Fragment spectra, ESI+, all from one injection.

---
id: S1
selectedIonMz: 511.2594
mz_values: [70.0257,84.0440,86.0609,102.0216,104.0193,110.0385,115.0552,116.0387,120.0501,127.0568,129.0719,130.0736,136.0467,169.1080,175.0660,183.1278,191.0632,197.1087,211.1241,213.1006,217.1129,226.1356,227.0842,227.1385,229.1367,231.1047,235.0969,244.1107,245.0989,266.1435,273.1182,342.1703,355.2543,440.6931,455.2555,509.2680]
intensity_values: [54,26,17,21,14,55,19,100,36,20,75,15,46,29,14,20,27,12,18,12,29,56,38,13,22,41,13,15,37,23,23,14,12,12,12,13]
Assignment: Low-mass fragments fit 169.1080 C7H13N4O+, 84.0440 C4H6NO+. RT = 238 s

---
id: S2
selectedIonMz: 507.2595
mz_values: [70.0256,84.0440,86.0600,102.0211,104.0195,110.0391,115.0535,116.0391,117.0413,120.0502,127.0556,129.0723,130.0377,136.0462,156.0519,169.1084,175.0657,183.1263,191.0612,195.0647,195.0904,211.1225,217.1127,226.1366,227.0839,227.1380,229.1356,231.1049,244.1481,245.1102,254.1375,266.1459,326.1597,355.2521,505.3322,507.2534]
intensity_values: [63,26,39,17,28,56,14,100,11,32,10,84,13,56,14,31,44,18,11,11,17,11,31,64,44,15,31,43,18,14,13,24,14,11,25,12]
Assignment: Low-mass fragments fit 115.0535 C9H7+, 86.0600 C4H8NO+, 84.0440 C4H6NO+. RT = 240 s

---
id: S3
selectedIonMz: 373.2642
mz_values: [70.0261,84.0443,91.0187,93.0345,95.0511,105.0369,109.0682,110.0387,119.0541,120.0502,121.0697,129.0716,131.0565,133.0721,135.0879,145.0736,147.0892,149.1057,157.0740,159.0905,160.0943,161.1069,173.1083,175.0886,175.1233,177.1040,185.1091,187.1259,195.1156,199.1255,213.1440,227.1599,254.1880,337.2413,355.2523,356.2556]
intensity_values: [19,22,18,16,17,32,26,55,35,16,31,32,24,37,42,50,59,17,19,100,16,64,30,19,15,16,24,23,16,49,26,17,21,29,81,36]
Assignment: Neutral losses: H2O to 355.2523, 2 H2O to 337.2413. Low-mass fragments fit 161.1069 C10H13N2+, 84.0443 C4H6NO+. RT = 242 s

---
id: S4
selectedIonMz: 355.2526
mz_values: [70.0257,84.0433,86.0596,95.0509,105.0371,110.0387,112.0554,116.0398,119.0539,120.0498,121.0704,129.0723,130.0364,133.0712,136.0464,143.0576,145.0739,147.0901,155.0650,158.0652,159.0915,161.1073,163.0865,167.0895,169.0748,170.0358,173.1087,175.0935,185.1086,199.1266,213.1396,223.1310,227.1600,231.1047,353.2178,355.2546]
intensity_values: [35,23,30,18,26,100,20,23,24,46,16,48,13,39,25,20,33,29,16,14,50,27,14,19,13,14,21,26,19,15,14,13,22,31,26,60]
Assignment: Low-mass fragments fit 86.0596 C4H8NO+. RT = 244 s

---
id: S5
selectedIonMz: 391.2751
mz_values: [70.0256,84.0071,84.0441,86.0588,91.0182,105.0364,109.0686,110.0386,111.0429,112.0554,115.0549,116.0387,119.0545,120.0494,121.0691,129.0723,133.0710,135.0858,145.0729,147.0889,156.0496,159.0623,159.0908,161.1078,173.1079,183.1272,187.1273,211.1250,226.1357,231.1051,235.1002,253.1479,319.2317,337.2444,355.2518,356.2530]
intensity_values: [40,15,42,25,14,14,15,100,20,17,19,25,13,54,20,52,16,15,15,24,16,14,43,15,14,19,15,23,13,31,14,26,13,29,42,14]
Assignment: Neutral losses: 2 H2O to 355.2518. Low-mass fragments fit 161.1078 C10H13N2+, 115.0549 C9H7+, 84.0441 C4H6NO+. RT = 245 s

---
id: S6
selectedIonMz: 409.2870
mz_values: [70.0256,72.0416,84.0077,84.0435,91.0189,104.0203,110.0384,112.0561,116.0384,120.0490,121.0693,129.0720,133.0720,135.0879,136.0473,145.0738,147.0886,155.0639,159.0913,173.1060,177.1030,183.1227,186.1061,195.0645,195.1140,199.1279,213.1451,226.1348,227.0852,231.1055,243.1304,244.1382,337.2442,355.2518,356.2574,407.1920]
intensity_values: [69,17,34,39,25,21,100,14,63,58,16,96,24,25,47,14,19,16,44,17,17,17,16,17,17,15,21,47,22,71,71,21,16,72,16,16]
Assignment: Low-mass fragments fit 159.0913 C10H11N2+, 84.0077 C3H2NO2+. RT = 246 s

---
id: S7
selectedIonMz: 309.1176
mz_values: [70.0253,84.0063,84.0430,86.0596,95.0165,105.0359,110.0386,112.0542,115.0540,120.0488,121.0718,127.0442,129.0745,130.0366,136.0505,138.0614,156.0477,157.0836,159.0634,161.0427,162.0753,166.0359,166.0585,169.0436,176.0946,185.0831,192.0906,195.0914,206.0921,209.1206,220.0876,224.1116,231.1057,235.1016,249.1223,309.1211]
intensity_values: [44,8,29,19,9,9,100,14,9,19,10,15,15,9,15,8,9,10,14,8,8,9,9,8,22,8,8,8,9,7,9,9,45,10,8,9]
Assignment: Low-mass fragments fit 86.0596 C4H8NO+. RT = 251 s

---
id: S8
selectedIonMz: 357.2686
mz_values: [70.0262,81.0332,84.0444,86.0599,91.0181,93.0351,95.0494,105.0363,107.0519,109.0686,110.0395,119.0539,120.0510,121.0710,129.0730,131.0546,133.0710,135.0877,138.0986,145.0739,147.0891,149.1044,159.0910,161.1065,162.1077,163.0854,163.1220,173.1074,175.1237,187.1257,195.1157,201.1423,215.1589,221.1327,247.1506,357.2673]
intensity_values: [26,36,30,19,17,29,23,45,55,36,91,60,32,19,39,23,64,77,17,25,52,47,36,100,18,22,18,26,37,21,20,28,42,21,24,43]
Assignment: Low-mass fragments fit 95.0494 C6H7O+, 86.0599 C4H8NO+, 84.0444 C4H6NO+. RT = 254 s

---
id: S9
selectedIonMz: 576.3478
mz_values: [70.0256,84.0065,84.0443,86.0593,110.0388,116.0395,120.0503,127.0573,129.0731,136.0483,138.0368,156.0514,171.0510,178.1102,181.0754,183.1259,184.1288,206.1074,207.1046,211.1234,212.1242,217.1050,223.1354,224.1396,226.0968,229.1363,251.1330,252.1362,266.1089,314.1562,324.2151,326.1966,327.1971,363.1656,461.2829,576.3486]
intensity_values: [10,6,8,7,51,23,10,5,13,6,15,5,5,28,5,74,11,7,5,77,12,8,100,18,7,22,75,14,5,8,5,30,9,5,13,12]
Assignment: Candidate ion formulas, none certain: C31H50N3O5S+ (94% of fragment height). Low-mass fragments fit 86.0593 C4H8NO+, 84.0443 C4H6NO+. RT = 257 s

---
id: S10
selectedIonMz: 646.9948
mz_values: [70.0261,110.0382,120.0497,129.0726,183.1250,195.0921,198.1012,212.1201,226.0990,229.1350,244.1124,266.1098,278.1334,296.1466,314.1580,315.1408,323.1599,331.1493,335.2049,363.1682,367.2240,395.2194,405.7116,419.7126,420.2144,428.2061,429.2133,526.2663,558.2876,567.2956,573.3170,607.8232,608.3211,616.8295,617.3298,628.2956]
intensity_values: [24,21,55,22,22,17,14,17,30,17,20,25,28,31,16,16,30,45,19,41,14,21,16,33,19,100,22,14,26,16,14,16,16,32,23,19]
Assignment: Unassigned. RT = 259 s

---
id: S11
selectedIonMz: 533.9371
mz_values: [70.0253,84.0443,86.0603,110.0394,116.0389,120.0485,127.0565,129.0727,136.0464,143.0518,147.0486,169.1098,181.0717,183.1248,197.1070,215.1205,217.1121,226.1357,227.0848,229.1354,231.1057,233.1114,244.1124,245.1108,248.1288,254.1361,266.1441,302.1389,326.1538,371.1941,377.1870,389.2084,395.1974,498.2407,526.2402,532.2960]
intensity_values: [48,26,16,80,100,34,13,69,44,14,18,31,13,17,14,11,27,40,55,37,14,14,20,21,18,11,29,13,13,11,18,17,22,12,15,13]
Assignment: Low-mass fragments fit 86.0603 C4H8NO+, 84.0443 C4H6NO+. RT = 261 s

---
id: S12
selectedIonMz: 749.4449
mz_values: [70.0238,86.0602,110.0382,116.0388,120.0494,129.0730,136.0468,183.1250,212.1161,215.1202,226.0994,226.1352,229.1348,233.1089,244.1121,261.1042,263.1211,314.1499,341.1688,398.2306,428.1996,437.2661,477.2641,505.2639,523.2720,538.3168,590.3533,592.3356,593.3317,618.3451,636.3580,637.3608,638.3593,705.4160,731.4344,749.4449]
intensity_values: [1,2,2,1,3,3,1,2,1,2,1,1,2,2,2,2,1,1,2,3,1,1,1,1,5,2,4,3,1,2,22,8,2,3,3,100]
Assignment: Neutral losses: H2O to 731.4344. Low-mass fragments fit 86.0602 C4H8NO+. RT = 262 s

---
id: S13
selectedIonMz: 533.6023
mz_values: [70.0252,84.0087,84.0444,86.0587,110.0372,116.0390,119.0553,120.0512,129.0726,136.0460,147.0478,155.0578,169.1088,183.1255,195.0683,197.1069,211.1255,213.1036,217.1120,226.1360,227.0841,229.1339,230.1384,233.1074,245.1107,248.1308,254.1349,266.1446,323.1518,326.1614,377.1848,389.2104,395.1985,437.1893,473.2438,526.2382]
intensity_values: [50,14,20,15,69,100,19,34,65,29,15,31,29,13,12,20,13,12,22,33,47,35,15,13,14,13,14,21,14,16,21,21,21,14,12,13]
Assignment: Low-mass fragments fit 84.0444 C4H6NO+, 84.0087 C3H2NO2+. RT = 270 s

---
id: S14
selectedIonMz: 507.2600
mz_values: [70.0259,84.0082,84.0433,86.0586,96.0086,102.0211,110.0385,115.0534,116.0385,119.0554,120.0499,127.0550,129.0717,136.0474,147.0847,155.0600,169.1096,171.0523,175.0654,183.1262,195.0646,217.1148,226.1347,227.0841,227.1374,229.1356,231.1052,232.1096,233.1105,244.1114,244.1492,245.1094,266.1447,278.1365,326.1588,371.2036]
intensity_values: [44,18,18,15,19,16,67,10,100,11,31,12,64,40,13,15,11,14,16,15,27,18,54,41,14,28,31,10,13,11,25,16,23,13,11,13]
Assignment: Low-mass fragments fit 127.0550 C10H7+, 96.0086 C4H2NO2+, 84.0082 C3H2NO2+. RT = 271 s

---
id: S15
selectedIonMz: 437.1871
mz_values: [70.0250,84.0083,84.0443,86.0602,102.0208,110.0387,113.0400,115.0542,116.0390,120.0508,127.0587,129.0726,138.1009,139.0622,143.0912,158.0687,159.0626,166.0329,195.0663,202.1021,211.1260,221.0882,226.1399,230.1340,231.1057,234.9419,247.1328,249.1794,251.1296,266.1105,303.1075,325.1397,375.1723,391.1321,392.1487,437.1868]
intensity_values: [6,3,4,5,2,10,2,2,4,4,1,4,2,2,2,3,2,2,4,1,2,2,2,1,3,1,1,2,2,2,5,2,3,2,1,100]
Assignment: Low-mass fragments fit 115.0542 C9H7+, 86.0602 C4H8NO+, 84.0443 C4H6NO+, 84.0083 C3H2NO2+. RT = 273 s

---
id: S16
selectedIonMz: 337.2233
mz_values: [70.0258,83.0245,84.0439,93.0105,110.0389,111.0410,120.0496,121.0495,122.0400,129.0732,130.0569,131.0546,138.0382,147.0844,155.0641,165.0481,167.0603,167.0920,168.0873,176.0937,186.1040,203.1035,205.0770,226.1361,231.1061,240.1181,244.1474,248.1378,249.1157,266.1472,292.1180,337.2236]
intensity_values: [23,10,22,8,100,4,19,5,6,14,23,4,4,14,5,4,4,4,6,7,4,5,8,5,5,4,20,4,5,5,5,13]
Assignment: Low-mass fragments fit 84.0439 C4H6NO+, 83.0245 C3H3N2O+. RT = 274 s

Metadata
Organism or sample type: Paenibacillus
Instrument: impact HD
Treatment: coffee extract
Material: bacterial culture extract
Time: 48 h
Medium: BHI
Title: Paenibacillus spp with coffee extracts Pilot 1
Tags: Paenibacillus, Coffee
